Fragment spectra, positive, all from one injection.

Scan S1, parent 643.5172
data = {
    55.055: 3,
    59.050: (10, "C3H7O+"),
    67.055: (4, "C5H7+"),
    69.071: (7, "C5H9+"),
    81.071: (9, "C6H9+"),
    83.086: (6, "C6H11+"),
    89.060: 5,
    90.977: 5,
    95.086: (6, "C7H11+"),
    101.060: (4, "C5H9O2+"),
    109.102: (5, "C8H13+"),
    121.101: (5, "C9H13+"),
    256.263: 4,
    262.253: (56, "C18H32N+"),
    280.264: (22, "C18H34NO+"),
    500.483: (100, "C34H62NO+"),
    501.487: 15,
    518.494: (25, "C34H64NO2+")
}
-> Tentatively CCCCCCCCCC=CCCC=CC(O)C(COP(=O)(O)CCN)NC(=O)CCCCCCCCCCCCCCC or a related isomer (C36H71N2O5P, [M+H]+). Likely class: Sphingolipids. Confidence 0.52. Observed at 63.7 min.
Structure candidates for C36H71N2O5P [M+H]+, most likely first: CCCCCCCCCC=CCCC=CC(O)C(COP(=O)(O)CCN)NC(=O)CCCCCCCCCCCCCCC 0.28 | none of these 0.72

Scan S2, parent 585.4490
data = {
    57.071: (6, "C4H9+"),
    59.050: (5, "C3H7O+"),
    69.070: (1, "C5H9+"),
    71.086: (1, "C5H11+"),
    81.071: (1, "C6H9+"),
    89.060: 4,
    90.977: 3,
    101.060: (3, "C5H9O2+"),
    107.050: (1, "C7H7O+"),
    133.086: 1,
    232.997: 1,
    276.987: 9,
    277.989: 1,
    309.244: (4, "C19H33O3+"),
    311.260: (3, "C19H35O3+"),
    331.226: (1, "C19H32NaO3+"),
    333.049: 1,
    585.452: (100, "C35H62NaO5+ precursor")
}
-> Ion formula C35H62NaO5+; adduct and structure open. Confidence 0.97. Observed at 63.7 min.

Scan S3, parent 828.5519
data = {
    69.071: (12, "C5H9+"),
    83.086: (9, "C6H11+"),
    86.097: (71, "C5H12N+"),
    95.086: (9, "C7H11+"),
    97.102: (14, "C7H13+"),
    104.108: (14, "C5H14NO+"),
    146.982: (100, "C2H5NaO4P+"),
    184.073: 15,
    235.980: 25,
    251.999: 21,
    293.989: 10,
    295.989: 33,
    313.999: 13,
    454.183: 10,
    462.334: 33,
    472.196: 16,
    645.486: 72,
    646.489: 15
}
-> Likely the lipid PC 38:6 (C46H80NO8P, [M+Na]+). Confidence 0.79. Observed at 63.7 min.

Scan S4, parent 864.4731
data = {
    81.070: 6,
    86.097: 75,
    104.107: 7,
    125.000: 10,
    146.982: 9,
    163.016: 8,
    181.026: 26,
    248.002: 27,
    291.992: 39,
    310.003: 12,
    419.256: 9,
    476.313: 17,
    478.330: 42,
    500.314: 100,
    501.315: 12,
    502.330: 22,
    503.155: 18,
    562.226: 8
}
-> Low-mass fragments fit 104.107 C5H14NO+, 86.097 C5H12N+, 81.070 C6H9+. Observed at 63.7 min.

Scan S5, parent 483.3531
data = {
    57.034: (8, "C3H5O+"),
    57.071: (5, "C4H9+"),
    59.050: (100, "C3H7O+"),
    69.070: (7, "C5H9+"),
    81.071: (5, "C6H9+"),
    83.086: (7, "C6H11+"),
    86.097: 9,
    89.060: (9, "C4H9O2+"),
    90.977: 7,
    95.086: (7, "C7H11+"),
    97.102: (4, "C7H13+"),
    101.060: (24, "C5H9O2+"),
    104.107: 4,
    115.076: (5, "C6H11O2+"),
    117.091: (24, "C6H13O2+"),
    121.102: (5, "C9H13+"),
    133.086: (5, "C6H13O3+"),
    334.806: 4
}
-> [M+H]+ of C24H50O9; probably PPG (8), CC(O)COC(C)COC(C)COC(C)COC(C)COC(C)COC(C)COC(C)CO or a near isomer. Confidence 0.85. Observed at 63.6 min.
Structure candidates for C24H50O9 [M+H]+, most likely first: PPG (8), CC(O)COC(C)COC(C)COC(C)COC(C)COC(C)COC(C)COC(C)CO 0.13 | CC(O)COC(C)COC(C)COC(C)COCC(C)OCC(C)OCC(C)OCC(C)O 0.08 | none of these 0.79

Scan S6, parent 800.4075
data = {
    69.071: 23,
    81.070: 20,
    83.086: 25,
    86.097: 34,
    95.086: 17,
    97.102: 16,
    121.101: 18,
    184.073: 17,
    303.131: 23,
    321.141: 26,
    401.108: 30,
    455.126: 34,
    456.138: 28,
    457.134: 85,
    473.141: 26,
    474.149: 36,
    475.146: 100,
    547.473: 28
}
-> Low-mass fragments fit 121.101 C9H13+, 97.102 C7H13+, 95.086 C7H11+, 86.097 C5H12N+, 83.086 C6H11+, 81.070 C6H9+. Observed at 63.7 min.

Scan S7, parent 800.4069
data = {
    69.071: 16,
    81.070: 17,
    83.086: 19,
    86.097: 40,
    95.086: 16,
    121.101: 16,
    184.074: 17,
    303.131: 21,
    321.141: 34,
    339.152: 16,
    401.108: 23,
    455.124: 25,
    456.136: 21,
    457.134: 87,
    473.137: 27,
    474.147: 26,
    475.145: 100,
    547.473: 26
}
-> Low-mass fragments fit 121.101 C9H13+, 95.086 C7H11+, 86.097 C5H12N+, 83.086 C6H11+, 81.070 C6H9+, 69.071 C5H9+. Observed at 63.7 min.

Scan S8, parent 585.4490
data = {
    57.071: (4, "C4H9+"),
    59.050: (5, "C3H7O+"),
    69.071: (3, "C5H9+"),
    71.086: (3, "C5H11+"),
    81.071: (3, "C6H9+"),
    83.086: (2, "C6H11+"),
    87.045: (3, "C4H7O2+"),
    89.060: 3,
    90.978: 2,
    101.060: (3, "C5H9O2+"),
    104.108: 1,
    232.997: 2,
    276.987: 10,
    309.243: (2, "C19H33O3+"),
    311.259: (1, "C19H35O3+"),
    331.227: (3, "C21H31O3+"),
    333.052: 3,
    585.453: (100, "C35H62NaO5+ precursor")
}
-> Ion formula C35H62NaO5+; adduct and structure open. Likely class: Glycerolipids. Confidence 0.97. Observed at 63.8 min.

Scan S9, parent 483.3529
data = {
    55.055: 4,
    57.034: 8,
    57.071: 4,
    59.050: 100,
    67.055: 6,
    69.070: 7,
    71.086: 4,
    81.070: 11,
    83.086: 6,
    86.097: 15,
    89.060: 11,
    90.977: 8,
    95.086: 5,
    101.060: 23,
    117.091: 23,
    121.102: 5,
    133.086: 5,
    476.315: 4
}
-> Low-mass fragments fit 121.102 C9H13+, 117.091 C6H13O2+, 101.060 C5H9O2+, 95.086 C7H11+, 89.060 C4H9O2+, 86.097 C5H12N+, 83.086 C6H11+, 81.070 C6H9+, 69.070 C5H9+. Observed at 63.7 min.

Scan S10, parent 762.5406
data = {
    55.055: (25, "C4H7+"),
    57.071: (35, "C4H9+"),
    59.050: (20, "C3H7O+"),
    69.071: (51, "C5H9+"),
    71.086: (22, "C5H11+"),
    81.071: (27, "C6H9+"),
    83.086: (63, "C6H11+"),
    86.097: (92, "C5H12N+"),
    90.977: 16,
    95.086: (22, "C7H11+"),
    97.102: (58, "C7H13+"),
    111.117: (22, "C8H15+"),
    146.982: (100, "C2H5NaO4P+"),
    184.073: 67,
    557.493: (19, "C35H66NaO3+"),
    579.475: 57,
    621.484: 20,
    703.468: (34, "C39H69NaO7P+ loss of C3H9N")
}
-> Likely formula C42H78NO7P ([M+Na]+, ion C42H78NNaO7P+). Likely class: Glycerophospholipids. Confidence 0.83. Observed at 63.6 min.

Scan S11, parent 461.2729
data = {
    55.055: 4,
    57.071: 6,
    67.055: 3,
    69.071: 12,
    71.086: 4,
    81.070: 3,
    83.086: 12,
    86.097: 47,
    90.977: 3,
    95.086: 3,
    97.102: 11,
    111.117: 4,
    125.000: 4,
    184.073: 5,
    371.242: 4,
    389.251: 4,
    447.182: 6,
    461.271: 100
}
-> Low-mass fragments fit 111.117 C8H15+, 97.102 C7H13+, 95.086 C7H11+, 86.097 C5H12N+, 83.086 C6H11+, 81.070 C6H9+, 71.086 C5H11+, 67.055 C5H7+. Observed at 63.6 min.

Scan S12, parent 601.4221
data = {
    57.071: (11, "C4H9+"),
    59.050: (93, "C3H7O+"),
    67.055: (24, "C5H7+"),
    69.071: (12, "C5H9+"),
    71.086: (14, "C5H11+"),
    80.949: 11,
    81.071: (26, "C6H9+"),
    83.086: (23, "C6H11+"),
    89.060: 38,
    90.977: 41,
    95.086: (34, "C7H11+"),
    101.060: (100, "C5H9O2+"),
    117.092: (12, "C6H13O2+"),
    121.101: (13, "C9H13+"),
    133.087: 11,
    192.064: 26,
    240.233: 34,
    447.184: 14
}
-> Ion formula probably C33H62O7P+. This ion alone may not settle the call. Confidence 0.50. Observed at 63.6 min.

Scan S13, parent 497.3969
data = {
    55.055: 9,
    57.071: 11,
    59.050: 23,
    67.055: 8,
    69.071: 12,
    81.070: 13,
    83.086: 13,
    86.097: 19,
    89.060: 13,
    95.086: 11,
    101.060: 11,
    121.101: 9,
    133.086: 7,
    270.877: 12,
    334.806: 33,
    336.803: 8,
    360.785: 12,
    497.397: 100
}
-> Low-mass fragments fit 121.101 C9H13+, 101.060 C5H9O2+, 95.086 C7H11+, 89.060 C4H9O2+, 86.097 C5H12N+, 81.070 C6H9+, 69.071 C5H9+, 67.055 C5H7+, 55.055 C4H7+. Observed at 63.6 min.

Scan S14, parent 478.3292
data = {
    57.071: (2, "C4H9+"),
    71.074: 2,
    71.086: 2,
    81.071: 2,
    83.086: 2,
    85.102: 2,
    86.097: (59, "C5H12N+"),
    87.100: 3,
    95.086: (3, "C7H11+"),
    109.101: 2,
    125.000: (8, "C2H6O4P+"),
    163.016: (14, "C5H8O4P+"),
    181.026: (6, "C5H10O5P+"),
    184.074: (4, "C5H15NO4P+"),
    283.264: 2,
    419.256: 26,
    420.260: 3,
    478.329: (100, "C24H49NO6P+ precursor")
}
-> A weak lead: LPC 16:0, C24H50NO7P, [M+H-H2O]+. Confidence 0.57. Observed at 63.6 min.

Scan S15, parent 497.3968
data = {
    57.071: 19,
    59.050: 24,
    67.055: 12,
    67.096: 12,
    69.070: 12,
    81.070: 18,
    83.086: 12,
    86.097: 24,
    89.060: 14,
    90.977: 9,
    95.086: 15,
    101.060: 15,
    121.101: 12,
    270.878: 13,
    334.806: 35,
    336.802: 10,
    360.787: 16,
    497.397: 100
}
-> Low-mass fragments fit 121.101 C9H13+, 101.060 C5H9O2+, 95.086 C7H11+, 89.060 C4H9O2+, 86.097 C5H12N+, 83.086 C6H11+, 81.070 C6H9+, 69.070 C5H9+, 67.055 C5H7+. Observed at 63.7 min.

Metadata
Sample origin: Bathymodiolus brooksi
MS platform: Q Exactive
Preparation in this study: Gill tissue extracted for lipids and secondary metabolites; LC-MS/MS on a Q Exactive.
This injection: material: gill tissue
Study: Bathymodiolus comp
